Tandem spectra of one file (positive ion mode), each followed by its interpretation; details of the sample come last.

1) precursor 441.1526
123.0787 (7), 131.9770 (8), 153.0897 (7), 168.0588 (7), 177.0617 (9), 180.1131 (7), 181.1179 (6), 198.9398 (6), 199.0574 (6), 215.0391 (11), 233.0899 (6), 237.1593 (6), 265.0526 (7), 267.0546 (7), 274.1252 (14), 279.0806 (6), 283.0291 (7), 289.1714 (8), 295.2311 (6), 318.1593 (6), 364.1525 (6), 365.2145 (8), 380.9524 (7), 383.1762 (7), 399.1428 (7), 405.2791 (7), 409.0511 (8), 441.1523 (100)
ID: Best ion formula, uncertain: C22H26NaO8+. A better scan would help confirm this. RT 3.3 min.

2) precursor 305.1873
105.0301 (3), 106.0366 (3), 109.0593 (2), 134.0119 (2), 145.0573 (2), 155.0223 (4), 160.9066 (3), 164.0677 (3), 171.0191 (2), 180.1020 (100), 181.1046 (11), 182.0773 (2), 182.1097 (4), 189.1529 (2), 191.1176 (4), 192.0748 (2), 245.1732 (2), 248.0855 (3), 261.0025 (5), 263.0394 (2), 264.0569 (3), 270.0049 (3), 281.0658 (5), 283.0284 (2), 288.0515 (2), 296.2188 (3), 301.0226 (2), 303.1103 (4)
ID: [M+H]+ of C17H24N2O3; best candidate, uncertain: methyl (2S)-2-(cyclohexylcarbamoylamino)-3-phenylpropanoate, COC(=O)C(Cc1ccccc1)NC(=O)NC1CCCCC1. A better scan would help confirm this. RT 3.2 min.
Assigned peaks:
  180.1020 = C10H14NO2+ (loss of C7H11NO)
Candidates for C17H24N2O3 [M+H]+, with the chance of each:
  0.58 methyl (2S)-2-(cyclohexylcarbamoylamino)-3-phenylpropanoate, COC(=O)C(Cc1ccccc1)NC(=O)NC1CCCCC1
  0.42 something else

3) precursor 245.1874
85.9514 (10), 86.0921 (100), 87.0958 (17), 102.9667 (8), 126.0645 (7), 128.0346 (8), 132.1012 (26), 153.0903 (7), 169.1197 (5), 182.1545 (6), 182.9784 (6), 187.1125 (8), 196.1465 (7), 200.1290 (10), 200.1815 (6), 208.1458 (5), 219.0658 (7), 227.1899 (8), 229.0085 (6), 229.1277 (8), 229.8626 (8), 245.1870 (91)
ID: C12H25N2O3+; most likely C12H24N2O3 as [M+H]+. No structure assigned. RT 2.2 min.

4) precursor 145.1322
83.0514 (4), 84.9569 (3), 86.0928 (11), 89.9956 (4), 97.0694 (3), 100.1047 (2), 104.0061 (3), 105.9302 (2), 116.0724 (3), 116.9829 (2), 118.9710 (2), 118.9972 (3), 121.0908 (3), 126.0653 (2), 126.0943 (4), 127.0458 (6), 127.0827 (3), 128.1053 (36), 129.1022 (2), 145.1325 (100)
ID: Best ion formula, uncertain: C7H17N2O+. RT 0.3 min.
Assigned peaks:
  145.1325 = C7H17N2O+ (precursor)
  129.1022 = C6H13N2O+ (loss of CH4)
  128.1053 = C7H14NO+ (loss of NH3)

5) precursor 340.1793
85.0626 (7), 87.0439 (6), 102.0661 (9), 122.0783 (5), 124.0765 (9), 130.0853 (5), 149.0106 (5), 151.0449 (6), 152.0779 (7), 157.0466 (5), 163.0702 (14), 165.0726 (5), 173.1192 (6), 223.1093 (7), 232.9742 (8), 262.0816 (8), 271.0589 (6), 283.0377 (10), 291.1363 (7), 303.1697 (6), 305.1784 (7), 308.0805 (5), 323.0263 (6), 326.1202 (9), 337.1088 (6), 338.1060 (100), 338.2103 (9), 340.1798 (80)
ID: Small ions: 124.0765 C7H10NO+, 87.0439 C4H7O2+. RT 2.7 min.

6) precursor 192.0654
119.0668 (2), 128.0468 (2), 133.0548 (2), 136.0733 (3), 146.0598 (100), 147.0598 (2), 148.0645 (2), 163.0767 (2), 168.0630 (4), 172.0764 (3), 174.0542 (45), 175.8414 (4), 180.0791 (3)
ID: Likely (2-oxo-2,3-dihydro-1H-indol-3-yl)acetic acid, O=C(O)CC1C(O)=Nc2ccccc21 (C10H9NO3, [M+H]+). Likely class: Indoles and derivatives. RT 2.4 min.
Assigned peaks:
  174.0542 = C10H8NO2+ (loss of H2O)
  146.0598 = C9H8NO+ (loss of CH2O2)
Candidates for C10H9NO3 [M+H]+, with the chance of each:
  0.77 (2-oxo-2,3-dihydro-1H-indol-3-yl)acetic acid, O=C(O)CC1C(O)=Nc2ccccc21
  0.03 4-hydroxy-1,2-dihydroquinoline-2-carboxylic acid, O=C(O)C1C=C(O)c2ccccc2N1
  0.20 something else

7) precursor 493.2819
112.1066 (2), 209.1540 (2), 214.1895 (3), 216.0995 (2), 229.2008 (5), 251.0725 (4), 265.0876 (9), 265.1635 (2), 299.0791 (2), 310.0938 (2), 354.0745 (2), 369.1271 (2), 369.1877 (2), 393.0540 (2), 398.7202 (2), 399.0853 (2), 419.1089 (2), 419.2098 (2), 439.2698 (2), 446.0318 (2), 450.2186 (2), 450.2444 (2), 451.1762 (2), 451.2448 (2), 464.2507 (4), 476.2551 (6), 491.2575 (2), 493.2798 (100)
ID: Candidate ion formulas, none certain: C25H41N4O4S+ (66% of fragment height). Losses from the precursor: NH3 to 476.2551. RT 2.4 min.

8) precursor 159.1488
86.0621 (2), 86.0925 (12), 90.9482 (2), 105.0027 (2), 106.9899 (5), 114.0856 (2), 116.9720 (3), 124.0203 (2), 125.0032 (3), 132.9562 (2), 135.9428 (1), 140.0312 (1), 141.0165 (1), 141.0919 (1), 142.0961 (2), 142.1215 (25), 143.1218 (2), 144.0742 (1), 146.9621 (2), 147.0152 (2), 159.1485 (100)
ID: Best ion formula, uncertain: C8H19N2O+. A better scan would help confirm this. RT 0.4 min.
Assigned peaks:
  159.1485 = C8H19N2O+ (precursor)
  142.1215 = C8H16NO+ (loss of NH3)

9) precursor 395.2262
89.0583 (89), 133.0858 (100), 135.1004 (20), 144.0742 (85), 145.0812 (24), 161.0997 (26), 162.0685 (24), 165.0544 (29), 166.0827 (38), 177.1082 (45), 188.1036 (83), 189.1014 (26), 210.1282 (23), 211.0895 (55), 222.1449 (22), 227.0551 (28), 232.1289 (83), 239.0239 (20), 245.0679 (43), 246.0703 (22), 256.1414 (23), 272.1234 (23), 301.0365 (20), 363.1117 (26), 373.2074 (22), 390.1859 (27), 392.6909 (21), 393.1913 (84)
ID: Small ions: 135.1004 C6H15O3+, 89.0583 C4H9O2+. Often a marker: 89.0583 (polyethylene glycol unit); isomers are possible. RT 2.8 min.

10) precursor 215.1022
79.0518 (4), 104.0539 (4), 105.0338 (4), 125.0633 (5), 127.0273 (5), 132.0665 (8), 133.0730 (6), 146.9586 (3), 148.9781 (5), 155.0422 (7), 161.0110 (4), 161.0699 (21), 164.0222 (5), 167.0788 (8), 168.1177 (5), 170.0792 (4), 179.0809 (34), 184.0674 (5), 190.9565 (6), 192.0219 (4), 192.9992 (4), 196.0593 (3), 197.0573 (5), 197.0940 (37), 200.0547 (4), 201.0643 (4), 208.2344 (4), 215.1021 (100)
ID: Best ion formula, uncertain: C9H15N2O4+. A better scan would help confirm this. RT 0.4 min.

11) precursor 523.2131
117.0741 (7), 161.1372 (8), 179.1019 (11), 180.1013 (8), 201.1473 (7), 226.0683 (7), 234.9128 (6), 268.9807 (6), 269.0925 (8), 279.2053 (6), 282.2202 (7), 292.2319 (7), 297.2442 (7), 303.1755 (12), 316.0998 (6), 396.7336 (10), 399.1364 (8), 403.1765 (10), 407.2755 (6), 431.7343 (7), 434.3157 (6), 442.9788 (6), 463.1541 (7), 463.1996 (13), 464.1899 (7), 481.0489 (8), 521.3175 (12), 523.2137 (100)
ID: Best ion formula, uncertain: C24H36NaO11+. A better scan would help confirm this. RT 3.6 min.

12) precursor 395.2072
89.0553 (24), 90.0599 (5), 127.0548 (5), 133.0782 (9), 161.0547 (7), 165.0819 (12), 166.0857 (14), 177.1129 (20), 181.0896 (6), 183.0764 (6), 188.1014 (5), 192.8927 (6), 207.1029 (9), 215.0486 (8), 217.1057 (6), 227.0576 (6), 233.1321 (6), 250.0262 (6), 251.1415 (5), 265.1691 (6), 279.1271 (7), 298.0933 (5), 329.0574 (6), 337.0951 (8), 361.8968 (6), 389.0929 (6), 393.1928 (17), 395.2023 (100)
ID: Best ion formula, uncertain: C19H32NaO7+. Another ion of the same compound would help confirm this. RT 2.8 min.

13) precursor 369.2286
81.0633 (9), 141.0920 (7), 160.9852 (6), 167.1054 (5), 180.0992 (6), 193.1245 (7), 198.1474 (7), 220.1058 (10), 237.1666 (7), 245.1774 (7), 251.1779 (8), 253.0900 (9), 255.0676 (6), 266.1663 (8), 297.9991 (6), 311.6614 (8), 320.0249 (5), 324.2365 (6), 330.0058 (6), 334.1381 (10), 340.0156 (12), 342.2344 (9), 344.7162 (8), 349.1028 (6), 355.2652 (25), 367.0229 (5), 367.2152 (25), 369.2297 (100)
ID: Best ion formula, uncertain: C20H33O6+. Another ion of the same compound would help confirm this. RT 3.3 min.

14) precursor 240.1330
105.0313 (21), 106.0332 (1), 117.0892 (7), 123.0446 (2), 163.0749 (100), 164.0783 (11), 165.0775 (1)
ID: Candidate ion formulas, none certain: C11H18N3O3+ (81% of fragment height). RT 3.4 min.

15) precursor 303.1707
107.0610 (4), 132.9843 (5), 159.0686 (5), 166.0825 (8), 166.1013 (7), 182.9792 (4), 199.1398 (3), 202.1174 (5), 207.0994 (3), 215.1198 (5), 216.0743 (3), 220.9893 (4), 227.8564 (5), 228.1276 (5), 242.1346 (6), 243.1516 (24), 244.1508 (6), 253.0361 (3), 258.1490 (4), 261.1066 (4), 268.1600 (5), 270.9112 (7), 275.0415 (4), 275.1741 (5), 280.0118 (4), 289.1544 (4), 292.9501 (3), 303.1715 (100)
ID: Best ion formula, uncertain: C17H23N2O3+. A better scan would help confirm this. RT 3.5 min.

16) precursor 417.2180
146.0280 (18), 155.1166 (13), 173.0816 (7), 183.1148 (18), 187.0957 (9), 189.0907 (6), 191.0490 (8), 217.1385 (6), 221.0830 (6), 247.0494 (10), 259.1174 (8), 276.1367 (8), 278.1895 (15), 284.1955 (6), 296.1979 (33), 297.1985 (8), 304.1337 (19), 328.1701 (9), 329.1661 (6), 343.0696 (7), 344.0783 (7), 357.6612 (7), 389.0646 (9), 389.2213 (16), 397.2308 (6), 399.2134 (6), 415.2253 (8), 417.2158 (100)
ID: Losses from the precursor: CO to 389.2213. RT 2.7 min.

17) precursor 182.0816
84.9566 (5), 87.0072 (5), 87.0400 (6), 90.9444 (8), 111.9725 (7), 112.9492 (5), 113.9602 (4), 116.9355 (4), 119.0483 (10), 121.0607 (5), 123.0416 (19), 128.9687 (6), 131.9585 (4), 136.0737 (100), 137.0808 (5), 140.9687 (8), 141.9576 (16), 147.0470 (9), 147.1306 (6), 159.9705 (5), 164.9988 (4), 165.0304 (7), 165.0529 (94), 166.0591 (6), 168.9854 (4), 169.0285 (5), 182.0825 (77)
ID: Best structure, with high confidence: Tyrosine, NC(Cc1ccc(O)cc1)C(=O)O (C9H11NO3, [M+H]+). Likely class: Carboxylic acids and derivatives. A better scan would help confirm this. RT 0.3 min.
Assigned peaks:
  182.0825 = C9H12NO3+ (precursor)
  165.0529 = C9H9O3+ (loss of NH3)
  136.0737 = C8H10NO+ tyrosine immonium
  119.0483 = C8H7O+ (loss of CH5NO2)
  87.0072 = C3H3O3+ (loss of C6H9N)
Candidates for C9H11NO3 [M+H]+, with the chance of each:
  0.91 Tyrosine, NC(Cc1ccc(O)cc1)C(=O)O
  0.09 something else

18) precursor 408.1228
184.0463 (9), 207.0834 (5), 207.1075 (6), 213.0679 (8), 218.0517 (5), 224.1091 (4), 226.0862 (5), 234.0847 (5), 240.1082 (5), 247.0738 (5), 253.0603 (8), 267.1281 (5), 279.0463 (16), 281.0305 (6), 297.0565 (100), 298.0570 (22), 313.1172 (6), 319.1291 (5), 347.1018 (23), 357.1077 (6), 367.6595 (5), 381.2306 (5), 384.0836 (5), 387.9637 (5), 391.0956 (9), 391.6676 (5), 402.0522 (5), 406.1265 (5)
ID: Candidate ion formulas, none certain: C18H22N3O6S+ (78% of fragment height). If right, neutral C18H21N3O6S, [M+H]+. Under C18H22N3O6S+: fragments: 391.0956 C18H19N2O6S+, 347.1018 C17H19N2O4S+, 319.1291 C16H19N2O5+, 297.0565 C17H13O3S+, 279.0463 C17H11O2S+, 234.0847 C11H12N3O3+, 224.1091 C12H18NOS+. RT 2.2 min.

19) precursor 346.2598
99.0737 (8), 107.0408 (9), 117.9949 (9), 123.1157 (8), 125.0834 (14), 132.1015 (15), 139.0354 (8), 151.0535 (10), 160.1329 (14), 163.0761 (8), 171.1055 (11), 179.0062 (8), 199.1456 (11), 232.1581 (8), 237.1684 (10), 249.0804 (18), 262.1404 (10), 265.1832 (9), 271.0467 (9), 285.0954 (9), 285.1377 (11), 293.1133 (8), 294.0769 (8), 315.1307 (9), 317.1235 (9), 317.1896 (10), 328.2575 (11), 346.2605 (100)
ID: The ion is C18H36NO5+. A better scan would help confirm this. RT 3.0 min.

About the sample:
Source: Homo sapiens
Acquired on: maXis
Study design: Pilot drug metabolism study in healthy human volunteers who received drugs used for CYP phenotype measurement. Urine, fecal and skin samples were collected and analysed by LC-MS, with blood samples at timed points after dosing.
Clinical group: healthy
Material: feces
Study: DrugMetabolism
